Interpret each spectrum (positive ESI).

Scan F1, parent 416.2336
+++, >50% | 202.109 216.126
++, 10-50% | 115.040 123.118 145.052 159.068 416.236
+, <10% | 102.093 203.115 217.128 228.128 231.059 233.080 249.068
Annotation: Best ion formula, uncertain: C20H34NO8+. This scan alone may not settle the call. (p = 0.68). Elutes at 176 s.
Peak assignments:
- 216.126 C10H18NO4+
- 202.109 C9H16NO4+
- 123.118 C9H15+
- 115.040 C5H7O3+
- 102.093 C5H12NO+

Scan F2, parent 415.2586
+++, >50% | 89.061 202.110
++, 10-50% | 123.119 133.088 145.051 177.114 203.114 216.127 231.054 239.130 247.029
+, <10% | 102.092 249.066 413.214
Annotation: Ion formula C18H39O10+; adduct and structure open. Class: Organooxygen compounds. (p = 0.99). Elutes at 177 s.
Peak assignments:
- 177.114 C8H17O4+
- 145.051 C6H9O4+
- 133.088 C6H13O3+
- 123.119 C9H15+
- 89.061 C4H9O2+

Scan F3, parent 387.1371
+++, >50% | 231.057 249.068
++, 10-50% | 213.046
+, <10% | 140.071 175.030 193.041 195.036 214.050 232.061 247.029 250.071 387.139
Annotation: Reads as metal adduct ion. (p = 0.60). Elutes at 177 s.

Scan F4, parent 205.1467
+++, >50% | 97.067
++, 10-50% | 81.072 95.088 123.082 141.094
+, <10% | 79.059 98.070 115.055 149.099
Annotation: No annotation. Elutes at 186 s.

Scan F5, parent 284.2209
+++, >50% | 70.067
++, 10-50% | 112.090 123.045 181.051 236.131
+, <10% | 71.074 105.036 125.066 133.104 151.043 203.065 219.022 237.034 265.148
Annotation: Best ion formula, uncertain: C16H30NO3+. This scan alone may not settle the call. Some main peaks are unassigned, so the spectrum may be mixed. Elutes at 195 s.

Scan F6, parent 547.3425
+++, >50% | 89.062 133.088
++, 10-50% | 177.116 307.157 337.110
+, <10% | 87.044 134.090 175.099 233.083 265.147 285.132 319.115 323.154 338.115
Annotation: Fragments with one fitting formula: 89.062 C4H9O2+, 87.044 C4H7O2+. Elutes at 197 s.

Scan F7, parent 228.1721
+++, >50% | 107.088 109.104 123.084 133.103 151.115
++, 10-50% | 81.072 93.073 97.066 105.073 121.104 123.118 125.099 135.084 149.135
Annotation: Fragments with one fitting formula: 123.118 C9H15+. Elutes at 203 s.

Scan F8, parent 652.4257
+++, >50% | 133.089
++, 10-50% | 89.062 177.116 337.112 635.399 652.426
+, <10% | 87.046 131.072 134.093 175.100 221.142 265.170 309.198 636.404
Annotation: Neutral losses: NH3 to 635.399. Fragments with one fitting formula: 87.046 C4H7O2+. Elutes at 206 s.

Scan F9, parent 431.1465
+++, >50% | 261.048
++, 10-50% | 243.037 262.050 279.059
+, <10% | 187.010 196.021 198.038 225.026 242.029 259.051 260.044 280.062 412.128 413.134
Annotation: Reads as metal adduct ion. (p = 0.59). Elutes at 210 s.

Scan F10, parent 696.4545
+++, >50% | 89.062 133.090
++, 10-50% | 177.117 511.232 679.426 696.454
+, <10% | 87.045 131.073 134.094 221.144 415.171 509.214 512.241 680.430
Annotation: Neutral losses: NH3 to 679.426. Fragments with one fitting formula: 87.045 C4H7O2+. Elutes at 211 s.

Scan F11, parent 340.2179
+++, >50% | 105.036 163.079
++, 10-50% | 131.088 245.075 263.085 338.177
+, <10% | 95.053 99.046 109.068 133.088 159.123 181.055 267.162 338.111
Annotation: Fragments with one fitting formula: 99.046 C5H7O2+. Elutes at 212 s.

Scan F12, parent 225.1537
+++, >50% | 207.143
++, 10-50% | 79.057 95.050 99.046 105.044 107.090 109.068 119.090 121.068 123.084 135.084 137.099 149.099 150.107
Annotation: Neutral losses: H2O to 207.143. Elutes at 212 s.

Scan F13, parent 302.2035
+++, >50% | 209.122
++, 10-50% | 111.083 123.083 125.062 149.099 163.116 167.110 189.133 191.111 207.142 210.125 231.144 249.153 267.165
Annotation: Neutral losses: H2O + NH3 to 267.165. Elutes at 213 s.

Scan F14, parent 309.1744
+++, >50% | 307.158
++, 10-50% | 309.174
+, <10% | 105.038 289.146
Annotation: Ranked ion formulas (unconfirmed): C14H29O5S+ (67% of fragment height); C15H25N4OS+ (67% of fragment height). Elutes at 213 s.

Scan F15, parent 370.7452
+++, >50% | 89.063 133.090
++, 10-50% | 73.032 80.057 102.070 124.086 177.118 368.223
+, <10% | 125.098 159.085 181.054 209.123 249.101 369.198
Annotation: Fragments with one fitting formula: 125.098 C8H13O+. Elutes at 214 s.

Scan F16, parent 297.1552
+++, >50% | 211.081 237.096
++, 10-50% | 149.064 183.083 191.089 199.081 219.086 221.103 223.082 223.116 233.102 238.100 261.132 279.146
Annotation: Reads as metal adduct ion. (p = 0.77). Elutes at 216 s.

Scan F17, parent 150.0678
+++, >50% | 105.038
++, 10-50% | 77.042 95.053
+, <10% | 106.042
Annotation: Best ion formula, uncertain: C7H8N3O+. This scan alone may not settle the call. Some main peaks are unassigned, so the spectrum may be mixed. Elutes at 220 s.

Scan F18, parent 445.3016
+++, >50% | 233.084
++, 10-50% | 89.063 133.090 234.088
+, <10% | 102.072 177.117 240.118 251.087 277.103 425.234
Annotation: Best ion formula, uncertain: C21H41N4O6+. This scan alone may not settle the call. Elutes at 224 s.

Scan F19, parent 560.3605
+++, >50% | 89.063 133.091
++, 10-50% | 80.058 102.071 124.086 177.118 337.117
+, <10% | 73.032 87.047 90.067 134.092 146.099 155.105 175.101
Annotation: Best ion formula, uncertain: C25H54NO12+. The call may need more than this one scan. Some main peaks are unassigned, so the spectrum may be mixed. Elutes at 240 s.

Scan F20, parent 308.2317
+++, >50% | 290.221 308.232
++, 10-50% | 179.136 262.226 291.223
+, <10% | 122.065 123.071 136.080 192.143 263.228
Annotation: Ranked ion formulas (unconfirmed): C17H30N3O2+ (28% of fragment height). Neutral losses: H2O to 290.221, CH2O2 to 262.226. Elutes at 253 s.

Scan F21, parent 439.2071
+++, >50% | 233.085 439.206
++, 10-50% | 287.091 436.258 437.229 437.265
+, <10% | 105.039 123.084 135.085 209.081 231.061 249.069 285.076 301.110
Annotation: Best ion formula, uncertain: C24H32NaO6+. Another ion of the same compound would help confirm this. Some main peaks are unassigned, so the spectrum may be mixed. Elutes at 260 s.

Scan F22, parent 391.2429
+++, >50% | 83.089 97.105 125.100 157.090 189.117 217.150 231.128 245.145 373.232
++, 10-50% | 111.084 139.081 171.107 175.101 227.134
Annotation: Neutral losses: H2O to 373.232. Elutes at 264 s.

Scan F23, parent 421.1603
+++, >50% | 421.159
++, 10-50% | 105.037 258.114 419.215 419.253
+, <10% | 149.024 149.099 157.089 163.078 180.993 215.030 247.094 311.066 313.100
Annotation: Best ion formula, uncertain: C23H26NaO6+. Another ion of the same compound would help confirm this. Elutes at 269 s.

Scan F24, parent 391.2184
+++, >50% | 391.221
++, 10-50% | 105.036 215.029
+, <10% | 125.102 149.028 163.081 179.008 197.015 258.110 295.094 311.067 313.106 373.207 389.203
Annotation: Best ion formula, uncertain: C19H32N2NaO5+. Another ion of the same compound would help confirm this. Elutes at 270 s.

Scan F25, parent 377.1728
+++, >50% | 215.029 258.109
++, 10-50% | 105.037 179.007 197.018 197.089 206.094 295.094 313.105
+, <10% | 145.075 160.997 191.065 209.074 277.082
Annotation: Best ion formula, uncertain: C19H30KO5+. Another ion of the same compound would help confirm this. Some main peaks are unassigned, so the spectrum may be mixed. Elutes at 275 s.

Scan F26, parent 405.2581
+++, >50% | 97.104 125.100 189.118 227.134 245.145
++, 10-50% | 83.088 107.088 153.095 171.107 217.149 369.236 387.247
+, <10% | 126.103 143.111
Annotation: Neutral losses: H2O to 387.247, 2 H2O to 369.236. Elutes at 280 s.

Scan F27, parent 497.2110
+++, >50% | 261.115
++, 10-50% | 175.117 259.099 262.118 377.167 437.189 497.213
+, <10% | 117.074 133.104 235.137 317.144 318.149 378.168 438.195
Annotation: Ranked ion formulas (unconfirmed): C27H33N2O5S+ (94% of fragment height). Neutral losses: C2H4O2 to 437.189. Elutes at 284 s.

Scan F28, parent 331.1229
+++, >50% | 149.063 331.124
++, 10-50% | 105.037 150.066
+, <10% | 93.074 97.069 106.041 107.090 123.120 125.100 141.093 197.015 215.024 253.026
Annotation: Ranked ion formulas (unconfirmed): C16H19N4O2S+ (66% of fragment height). Fragments with one fitting formula: 141.093 C8H13O2+. Elutes at 285 s.

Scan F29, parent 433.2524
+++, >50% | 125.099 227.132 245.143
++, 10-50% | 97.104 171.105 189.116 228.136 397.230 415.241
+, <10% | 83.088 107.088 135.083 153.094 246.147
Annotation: Neutral losses: H2O to 415.241, 2 H2O to 397.230. Elutes at 291 s.

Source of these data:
Organism or sample type: Homo sapiens
Acquired on: maXis
Preparation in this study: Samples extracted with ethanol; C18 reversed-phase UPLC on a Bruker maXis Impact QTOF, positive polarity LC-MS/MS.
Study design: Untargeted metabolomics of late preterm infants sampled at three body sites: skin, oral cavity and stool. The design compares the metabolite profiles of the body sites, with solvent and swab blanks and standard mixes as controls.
Method: C18 RP-UPLC maXis Impact positive mode
Material: oral cavity swab
Clinical group: healthy late preterm infant
Keywords: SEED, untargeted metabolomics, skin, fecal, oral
